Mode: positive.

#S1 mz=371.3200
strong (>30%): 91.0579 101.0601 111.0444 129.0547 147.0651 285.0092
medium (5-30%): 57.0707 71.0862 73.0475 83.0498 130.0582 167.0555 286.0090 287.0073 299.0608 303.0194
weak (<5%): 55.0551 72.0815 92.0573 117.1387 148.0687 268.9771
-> Small ions: 129.0547 C6H9O3+, 111.0444 C6H7O2+, 101.0601 C5H9O2+, 83.0498 C5H7O+, 71.0862 C5H11+. No confident formula. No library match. Observed at 136 s.

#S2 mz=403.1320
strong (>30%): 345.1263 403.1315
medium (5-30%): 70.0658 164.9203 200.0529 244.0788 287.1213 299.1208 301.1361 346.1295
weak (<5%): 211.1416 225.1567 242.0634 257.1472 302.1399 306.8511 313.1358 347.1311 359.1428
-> The ion is C14H24N2NaO10+. This ion alone may not settle the call. Observed at 166 s.

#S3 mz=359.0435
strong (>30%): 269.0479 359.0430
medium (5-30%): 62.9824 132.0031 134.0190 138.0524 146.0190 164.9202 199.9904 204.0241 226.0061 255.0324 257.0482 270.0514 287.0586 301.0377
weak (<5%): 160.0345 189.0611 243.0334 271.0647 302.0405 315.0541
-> Formula candidates: C14H15O9S+ (score 0.09, explains 62%). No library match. Observed at 162 s.

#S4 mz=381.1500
strong (>30%): 70.0658 [C4H8N+] 72.0815 [C4H10N+] 112.0997 114.0552 [C5H8NO2+] 132.0656 [C5H10NO3+] 160.0603 [C6H10NO4+]
medium (5-30%): 58.0659 [C3H8N+] 74.0607 [C3H8NO+] 86.0606 [C4H8NO+] 88.0399 [C3H6NO2+] 102.0553 [C4H8NO2+] 114.0915 [C6H12NO+] 114.9351 116.1071 [C6H14NO+] 134.1176 [C6H16NO2+] 172.0288 186.0448 212.0242 217.0259 229.9992 243.0053 302.0196
-> [M+H]+ of C14H24N2O10; best candidate, uncertain: EGTA, O=C(O)CN(CCOCCOCCN(CC(=O)O)CC(=O)O)CC(=O)O. (p = 0.53). Observed at 176 s.
Ranked candidates for C14H24N2O10 [M+H]+: EGTA, O=C(O)CN(CCOCCOCCN(CC(=O)O)CC(=O)O)CC(=O)O: 0.53; CCN(CC(=O)O)C(OCCOC(C(=O)O)N(CC)CC(=O)O)C(=O)O: 0.05; CC(OCCN(CC(=O)O)CC(=O)O)OCCN(CC(=O)O)CC(=O)O: 0.05; C=C(OO)N(CCOCCOCCN(CC(=O)O)CC(=O)O)C(=C)OO: 0.03; O=C(O)CN(CCN(CC(=O)OCCO)CC(=O)OCCO)CC(=O)O: 0.03; not listed: 0.31

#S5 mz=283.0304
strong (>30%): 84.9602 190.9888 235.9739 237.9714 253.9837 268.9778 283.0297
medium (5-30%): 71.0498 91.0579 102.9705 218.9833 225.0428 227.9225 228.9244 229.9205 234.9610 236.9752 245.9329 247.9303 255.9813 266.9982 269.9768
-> Reads as inorganic or metal-containing ion. (p = 0.65). Observed at 138 s.

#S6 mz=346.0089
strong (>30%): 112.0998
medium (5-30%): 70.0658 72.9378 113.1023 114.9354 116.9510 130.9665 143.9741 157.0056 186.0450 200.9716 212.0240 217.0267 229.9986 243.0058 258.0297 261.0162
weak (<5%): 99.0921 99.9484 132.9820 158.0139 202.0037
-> Probably not a sample metabolite as such: iron adduct ion, FeC10H14N2O8+. (p = 0.84). Observed at 176 s.

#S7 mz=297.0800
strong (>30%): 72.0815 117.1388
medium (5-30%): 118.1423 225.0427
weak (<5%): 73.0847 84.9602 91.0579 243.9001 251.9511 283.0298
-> Small ions: 72.0815 C4H10N+. No confident formula. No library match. Observed at 138 s.

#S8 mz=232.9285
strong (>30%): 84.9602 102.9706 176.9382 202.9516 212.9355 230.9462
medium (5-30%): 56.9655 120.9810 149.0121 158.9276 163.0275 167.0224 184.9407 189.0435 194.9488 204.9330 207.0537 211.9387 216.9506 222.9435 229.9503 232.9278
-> Reads as inorganic or metal-containing ion. (p = 0.65). Observed at 144 s.

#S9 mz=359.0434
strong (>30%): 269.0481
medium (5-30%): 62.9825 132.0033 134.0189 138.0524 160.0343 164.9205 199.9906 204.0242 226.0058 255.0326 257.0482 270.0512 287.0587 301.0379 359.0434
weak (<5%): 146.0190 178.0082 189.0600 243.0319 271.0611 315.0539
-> Formula candidates: C14H15O9S+ (score 0.14, explains 67%). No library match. Observed at 166 s.

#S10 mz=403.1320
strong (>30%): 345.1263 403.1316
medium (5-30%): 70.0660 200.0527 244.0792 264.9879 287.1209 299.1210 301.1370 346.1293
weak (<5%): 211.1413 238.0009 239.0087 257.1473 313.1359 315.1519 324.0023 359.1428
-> The ion is C14H24N2NaO10+. This ion alone may not settle the call. Observed at 174 s.

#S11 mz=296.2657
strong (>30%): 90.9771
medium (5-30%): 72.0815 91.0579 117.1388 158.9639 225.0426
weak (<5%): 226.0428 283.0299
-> Small ions: 117.1388 C6H17N2+, 72.0815 C4H10N+. No confident formula. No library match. Observed at 148 s.

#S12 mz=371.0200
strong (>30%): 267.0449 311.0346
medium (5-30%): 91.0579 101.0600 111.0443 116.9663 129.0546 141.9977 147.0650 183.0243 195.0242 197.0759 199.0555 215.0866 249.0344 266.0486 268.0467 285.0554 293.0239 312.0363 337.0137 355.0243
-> Small ions: 129.0546 C6H9O3+, 111.0443 C6H7O2+, 101.0600 C5H9O2+. No confident formula. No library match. Observed at 177 s.

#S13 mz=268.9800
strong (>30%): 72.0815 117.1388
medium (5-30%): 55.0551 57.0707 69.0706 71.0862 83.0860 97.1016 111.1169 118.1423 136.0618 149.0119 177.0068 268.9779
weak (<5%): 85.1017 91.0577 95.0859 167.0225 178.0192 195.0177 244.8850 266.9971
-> No confident formula. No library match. Observed at 135 s.

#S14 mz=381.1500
strong (>30%): 70.0658 [C4H8N+] 132.0655 [C5H10NO3+] 160.0603 [C6H10NO4+] 164.9203 199.9904
medium (5-30%): 62.9825 72.0815 [C4H10N+] 86.0606 [C4H8NO+] 88.0398 [C3H6NO2+] 114.0552 [C5H8NO2+] 114.0915 [C6H12NO+] 116.1071 [C6H14NO+] 134.1176 [C6H16NO2+] 255.0323 269.0497 291.1553 [C12H23N2O6+ (C2H2O4 lost)] 295.0243 309.0407 323.0199 335.0197 337.0347 353.0302
-> The ion is C14H25N2O10+. Class: Carboxylic acids and derivatives. (p = 1.00). Observed at 166 s.

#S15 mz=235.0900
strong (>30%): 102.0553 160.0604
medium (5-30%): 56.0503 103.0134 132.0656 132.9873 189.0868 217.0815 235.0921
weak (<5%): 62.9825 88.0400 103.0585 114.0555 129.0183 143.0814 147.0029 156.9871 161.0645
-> No confident formula. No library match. Observed at 181 s.

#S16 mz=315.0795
strong (>30%): 315.0793 [C10H16N2NaO8+ (precursor)]
medium (5-30%): 182.0422 [C6H9NNaO4+] 257.0739 289.0601
weak (<5%): 59.9236 77.9359 144.8410 154.0110 [C4H5NNaO4+] 165.9472 168.0260 183.0461 231.0543 239.0649 [C8H12N2NaO5+ (C2H4O3 lost)] 258.0782 289.3613
-> Tentative composition C10H16N2NaO8+. This ion alone may not settle the call. (p = 0.71). Observed at 170 s.

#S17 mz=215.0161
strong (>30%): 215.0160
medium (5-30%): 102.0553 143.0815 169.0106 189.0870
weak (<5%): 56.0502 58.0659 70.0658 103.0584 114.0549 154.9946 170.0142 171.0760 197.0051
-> The ion is C6H8NaO7+. This ion alone may not settle the call. Observed at 180 s.

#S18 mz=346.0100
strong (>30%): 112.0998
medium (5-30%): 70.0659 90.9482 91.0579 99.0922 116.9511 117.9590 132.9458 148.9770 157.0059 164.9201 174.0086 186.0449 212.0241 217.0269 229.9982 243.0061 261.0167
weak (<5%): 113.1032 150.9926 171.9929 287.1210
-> Small ions: 99.0922 C5H11N2+, 70.0659 C4H8N+. No confident formula. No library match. Observed at 171 s.

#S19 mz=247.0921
strong (>30%): 98.9846 116.0708 [C5H10NO2+] 132.0656 [C5H10NO3+] 160.0603 [C6H10NO4+ (C3H5NO2 lost)]
medium (5-30%): 114.0552 [C5H8NO2+] 125.0168 143.0272 173.0209 [C5H5N2O5+ (C4H10O lost)]
weak (<5%): 60.0816 [C3H10N+] 70.0658 80.9485 86.0606 88.0398 88.0762 102.0553 202.1005
-> Tentative composition C9H15N2O6+. (p = 0.76). Observed at 172 s.

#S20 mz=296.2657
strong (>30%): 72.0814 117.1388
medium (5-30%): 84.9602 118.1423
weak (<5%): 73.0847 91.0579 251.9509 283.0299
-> Small ions: 117.1388 C6H17N2+, 72.0814 C4H10N+. No confident formula. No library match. Observed at 141 s.

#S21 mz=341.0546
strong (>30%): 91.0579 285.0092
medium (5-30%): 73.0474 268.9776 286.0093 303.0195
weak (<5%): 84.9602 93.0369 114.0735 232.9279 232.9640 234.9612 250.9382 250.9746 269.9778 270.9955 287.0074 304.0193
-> Formula candidates: C12H13N4O6S+ (score 0.31, explains 42%). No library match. Observed at 145 s.

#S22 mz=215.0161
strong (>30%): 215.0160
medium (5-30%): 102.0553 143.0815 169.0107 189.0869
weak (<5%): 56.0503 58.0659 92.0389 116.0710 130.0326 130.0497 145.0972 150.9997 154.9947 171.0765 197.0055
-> The ion is C6H8NaO7+. This ion alone may not settle the call. Observed at 179 s.

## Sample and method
Organism: Theonella swinhoei
Acquired on: Q Exactive
Preparation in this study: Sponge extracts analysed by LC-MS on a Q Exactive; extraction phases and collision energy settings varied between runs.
Data set: Theonella swinhoei (white chemotype)
Accession: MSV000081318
